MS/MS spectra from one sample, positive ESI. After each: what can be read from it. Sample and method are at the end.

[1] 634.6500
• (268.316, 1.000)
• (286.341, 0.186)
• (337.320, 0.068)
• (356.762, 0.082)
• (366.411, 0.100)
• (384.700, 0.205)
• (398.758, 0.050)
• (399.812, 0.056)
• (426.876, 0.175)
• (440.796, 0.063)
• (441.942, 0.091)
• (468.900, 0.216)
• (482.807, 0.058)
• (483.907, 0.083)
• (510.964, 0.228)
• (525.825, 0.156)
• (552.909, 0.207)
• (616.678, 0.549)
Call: Reads as inorganic or metal-containing ion. Retention time: 34.4 min.

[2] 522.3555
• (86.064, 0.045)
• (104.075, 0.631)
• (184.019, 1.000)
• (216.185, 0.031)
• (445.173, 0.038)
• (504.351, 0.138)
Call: Ion formula probably C26H53NO7P+. A better scan would help confirm this. Retention time: 34.4 min.

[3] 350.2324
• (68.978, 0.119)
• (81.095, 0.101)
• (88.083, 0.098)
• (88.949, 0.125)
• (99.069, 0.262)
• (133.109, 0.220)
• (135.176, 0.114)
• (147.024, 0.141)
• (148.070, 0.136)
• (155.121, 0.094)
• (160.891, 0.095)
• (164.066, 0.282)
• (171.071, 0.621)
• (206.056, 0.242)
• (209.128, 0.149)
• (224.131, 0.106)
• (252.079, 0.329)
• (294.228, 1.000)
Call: Ion formula probably C20H32NO4+. Much of the strong signal is not assigned to this ion. Retention time: 34.4 min.

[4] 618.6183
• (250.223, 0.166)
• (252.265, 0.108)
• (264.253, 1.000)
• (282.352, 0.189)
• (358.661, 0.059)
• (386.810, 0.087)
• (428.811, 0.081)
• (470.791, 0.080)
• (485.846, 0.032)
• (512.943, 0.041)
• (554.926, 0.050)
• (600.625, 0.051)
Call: Ion formula probably C41H80NO2+. Much of the strong signal is not assigned to this ion. Retention time: 34.4 min.

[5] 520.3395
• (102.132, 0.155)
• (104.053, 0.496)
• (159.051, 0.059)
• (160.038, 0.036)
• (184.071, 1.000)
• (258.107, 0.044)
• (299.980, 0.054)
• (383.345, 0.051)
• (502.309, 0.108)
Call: Ion formula probably C26H51NO7P+. Retention time: 34.4 min.

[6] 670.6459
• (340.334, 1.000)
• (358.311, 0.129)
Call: Ion formula probably C40H84N3O4+. Another ion of the same compound would help confirm this. Retention time: 34.4 min.

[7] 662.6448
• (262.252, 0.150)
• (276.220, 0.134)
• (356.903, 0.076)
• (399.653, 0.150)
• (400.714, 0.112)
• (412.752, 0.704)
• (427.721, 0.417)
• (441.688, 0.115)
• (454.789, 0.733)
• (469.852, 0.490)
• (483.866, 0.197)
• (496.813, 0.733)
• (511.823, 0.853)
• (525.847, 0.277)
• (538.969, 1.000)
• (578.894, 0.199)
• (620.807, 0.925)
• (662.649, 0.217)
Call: Reads as inorganic or metal-containing ion. Retention time: 34.4 min.

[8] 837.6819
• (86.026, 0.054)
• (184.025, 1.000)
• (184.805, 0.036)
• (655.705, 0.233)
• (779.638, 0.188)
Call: Ion formula probably C47H95N2NaO6P+. A better scan would help confirm this. Retention time: 34.4 min.

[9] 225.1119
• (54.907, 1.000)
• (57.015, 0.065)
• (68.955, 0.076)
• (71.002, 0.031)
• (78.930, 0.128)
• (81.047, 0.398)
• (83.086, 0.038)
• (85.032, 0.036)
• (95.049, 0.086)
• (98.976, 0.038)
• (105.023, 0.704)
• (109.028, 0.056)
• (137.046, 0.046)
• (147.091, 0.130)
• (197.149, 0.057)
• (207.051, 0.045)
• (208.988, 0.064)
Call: The ion is C12H17O4+. A better scan would help confirm this. Retention time: 34.4 min.

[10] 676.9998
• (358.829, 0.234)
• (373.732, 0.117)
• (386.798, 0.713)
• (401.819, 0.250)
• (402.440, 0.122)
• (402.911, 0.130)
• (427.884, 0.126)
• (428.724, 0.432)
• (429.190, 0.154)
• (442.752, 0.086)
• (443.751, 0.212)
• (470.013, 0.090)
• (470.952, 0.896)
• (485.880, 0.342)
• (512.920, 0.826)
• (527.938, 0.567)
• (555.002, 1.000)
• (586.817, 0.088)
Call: Reads as inorganic or metal-containing ion. Retention time: 34.4 min.

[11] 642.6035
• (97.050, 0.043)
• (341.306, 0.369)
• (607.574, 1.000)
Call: Ion formula probably C39H80NO5+. A better scan would help confirm this. Retention time: 34.4 min.

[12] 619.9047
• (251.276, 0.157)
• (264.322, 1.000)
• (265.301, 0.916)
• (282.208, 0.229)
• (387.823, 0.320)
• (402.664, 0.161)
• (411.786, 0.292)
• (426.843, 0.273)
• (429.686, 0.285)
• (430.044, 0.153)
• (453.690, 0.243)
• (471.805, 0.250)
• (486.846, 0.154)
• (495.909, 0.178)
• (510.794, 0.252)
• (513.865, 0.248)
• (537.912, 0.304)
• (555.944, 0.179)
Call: Reads as inorganic or metal-containing ion. Retention time: 34.4 min.

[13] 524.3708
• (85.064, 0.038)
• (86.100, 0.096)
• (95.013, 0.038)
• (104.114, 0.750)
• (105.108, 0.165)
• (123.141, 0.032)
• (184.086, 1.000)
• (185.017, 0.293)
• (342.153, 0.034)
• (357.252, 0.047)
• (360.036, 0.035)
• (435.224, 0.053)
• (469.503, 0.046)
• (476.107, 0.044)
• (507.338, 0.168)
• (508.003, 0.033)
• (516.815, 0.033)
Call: Ion formula probably C26H55NO7P+. Much of the strong signal is not assigned to this ion. Retention time: 34.4 min.

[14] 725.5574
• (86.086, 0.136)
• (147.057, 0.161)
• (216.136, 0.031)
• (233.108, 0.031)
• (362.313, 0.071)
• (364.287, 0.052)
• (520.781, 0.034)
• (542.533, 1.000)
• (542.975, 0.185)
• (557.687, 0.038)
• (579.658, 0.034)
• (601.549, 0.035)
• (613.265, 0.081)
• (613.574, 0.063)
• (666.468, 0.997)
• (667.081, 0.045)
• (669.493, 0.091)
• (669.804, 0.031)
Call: Ion formula probably C39H79N2NaO6P+. Another ion of the same compound would help confirm this. Retention time: 34.4 min.

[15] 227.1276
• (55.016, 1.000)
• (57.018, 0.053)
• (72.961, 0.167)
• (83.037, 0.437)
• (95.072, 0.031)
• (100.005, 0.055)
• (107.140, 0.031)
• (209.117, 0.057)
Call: The ion is C12H19O4+. A better scan would help confirm this. Much of the strong signal is not assigned to this ion. Retention time: 34.4 min.

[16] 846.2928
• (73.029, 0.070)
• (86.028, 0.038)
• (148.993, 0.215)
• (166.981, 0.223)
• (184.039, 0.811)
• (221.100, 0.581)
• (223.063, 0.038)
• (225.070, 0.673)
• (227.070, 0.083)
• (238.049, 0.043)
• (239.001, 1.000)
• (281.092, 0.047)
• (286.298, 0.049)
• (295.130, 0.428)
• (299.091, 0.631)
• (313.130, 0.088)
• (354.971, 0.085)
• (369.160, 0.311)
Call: Reads as siloxane background ion. A better scan would help confirm this. Retention time: 34.4 min.

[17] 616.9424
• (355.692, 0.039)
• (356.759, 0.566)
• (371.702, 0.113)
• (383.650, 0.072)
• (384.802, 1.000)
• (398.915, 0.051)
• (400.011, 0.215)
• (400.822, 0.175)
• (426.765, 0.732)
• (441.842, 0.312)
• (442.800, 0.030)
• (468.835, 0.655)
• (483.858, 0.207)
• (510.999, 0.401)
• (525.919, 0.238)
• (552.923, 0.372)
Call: Reads as inorganic or metal-containing ion. Retention time: 34.4 min.

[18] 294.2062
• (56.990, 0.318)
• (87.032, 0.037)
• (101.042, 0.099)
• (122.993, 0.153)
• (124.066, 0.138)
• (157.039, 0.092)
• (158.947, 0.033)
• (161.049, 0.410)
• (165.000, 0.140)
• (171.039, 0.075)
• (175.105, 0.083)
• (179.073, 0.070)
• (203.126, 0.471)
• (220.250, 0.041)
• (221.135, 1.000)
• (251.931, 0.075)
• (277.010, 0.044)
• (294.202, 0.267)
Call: Ion formula probably C17H28NO3+. Much of the strong signal is not assigned to this ion. Retention time: 34.4 min.

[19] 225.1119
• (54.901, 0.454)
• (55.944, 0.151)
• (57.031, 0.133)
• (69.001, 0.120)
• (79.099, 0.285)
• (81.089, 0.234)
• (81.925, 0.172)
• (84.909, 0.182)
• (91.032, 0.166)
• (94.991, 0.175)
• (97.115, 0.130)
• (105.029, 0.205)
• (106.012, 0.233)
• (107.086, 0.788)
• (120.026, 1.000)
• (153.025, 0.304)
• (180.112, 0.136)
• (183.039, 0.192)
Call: The ion is C12H17O4+. A better scan would help confirm this. Much of the strong signal is not assigned to this ion. Retention time: 34.4 min.

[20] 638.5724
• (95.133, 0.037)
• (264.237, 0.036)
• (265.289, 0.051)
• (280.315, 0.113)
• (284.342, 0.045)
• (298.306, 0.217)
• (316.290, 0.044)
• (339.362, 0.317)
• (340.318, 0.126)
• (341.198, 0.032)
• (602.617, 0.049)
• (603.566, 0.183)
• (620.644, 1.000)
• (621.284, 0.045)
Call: Ion formula probably C39H76NO5+. Much of the strong signal is not assigned to this ion. Retention time: 34.4 min.

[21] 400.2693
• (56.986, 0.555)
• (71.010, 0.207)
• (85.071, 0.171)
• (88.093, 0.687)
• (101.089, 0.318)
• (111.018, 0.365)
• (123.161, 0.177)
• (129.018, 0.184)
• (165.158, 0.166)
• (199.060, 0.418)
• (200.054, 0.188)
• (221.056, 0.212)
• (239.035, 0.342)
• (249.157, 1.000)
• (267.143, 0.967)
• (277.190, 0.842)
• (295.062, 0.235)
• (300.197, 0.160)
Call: Ion formula probably C21H38NO6+. Much of the strong signal is not assigned to this ion. Retention time: 34.4 min.

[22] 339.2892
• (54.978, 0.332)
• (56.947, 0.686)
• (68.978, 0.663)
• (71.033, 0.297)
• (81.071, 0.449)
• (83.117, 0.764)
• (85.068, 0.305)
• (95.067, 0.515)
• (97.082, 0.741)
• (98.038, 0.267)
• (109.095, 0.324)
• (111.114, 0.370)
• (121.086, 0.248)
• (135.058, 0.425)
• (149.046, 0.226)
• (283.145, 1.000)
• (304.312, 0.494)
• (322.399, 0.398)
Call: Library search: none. No formula scored well. Retention time: 34.4 min.

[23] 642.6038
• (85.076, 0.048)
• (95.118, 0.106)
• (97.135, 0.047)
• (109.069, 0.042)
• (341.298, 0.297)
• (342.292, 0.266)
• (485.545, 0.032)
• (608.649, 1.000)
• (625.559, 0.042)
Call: Ion formula probably C39H80NO5+. Much of the strong signal is not assigned to this ion. Retention time: 34.5 min.

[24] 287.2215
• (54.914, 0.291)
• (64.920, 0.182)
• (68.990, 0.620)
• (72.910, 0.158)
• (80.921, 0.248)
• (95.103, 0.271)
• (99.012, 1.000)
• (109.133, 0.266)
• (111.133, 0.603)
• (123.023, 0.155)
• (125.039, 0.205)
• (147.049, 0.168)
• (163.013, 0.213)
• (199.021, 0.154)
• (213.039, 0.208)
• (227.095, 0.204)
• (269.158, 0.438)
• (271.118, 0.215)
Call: Ion formula probably C16H31O4+. A better scan would help confirm this. Much of the strong signal is not assigned to this ion. Retention time: 34.5 min.

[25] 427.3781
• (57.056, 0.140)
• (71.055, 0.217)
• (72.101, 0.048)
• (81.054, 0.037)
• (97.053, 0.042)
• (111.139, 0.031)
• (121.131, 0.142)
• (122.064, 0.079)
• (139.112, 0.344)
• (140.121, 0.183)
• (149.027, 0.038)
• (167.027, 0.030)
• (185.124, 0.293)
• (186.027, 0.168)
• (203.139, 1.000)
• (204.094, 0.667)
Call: Ion formula probably C26H51O4+. Much of the strong signal is not assigned to this ion. Retention time: 34.5 min.

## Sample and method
Organism: Homo sapiens
Mass spectrometer: Orbitrap Eclipse
Material: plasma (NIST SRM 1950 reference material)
Method: MS/MS in quadrupole linear ion trap
Study: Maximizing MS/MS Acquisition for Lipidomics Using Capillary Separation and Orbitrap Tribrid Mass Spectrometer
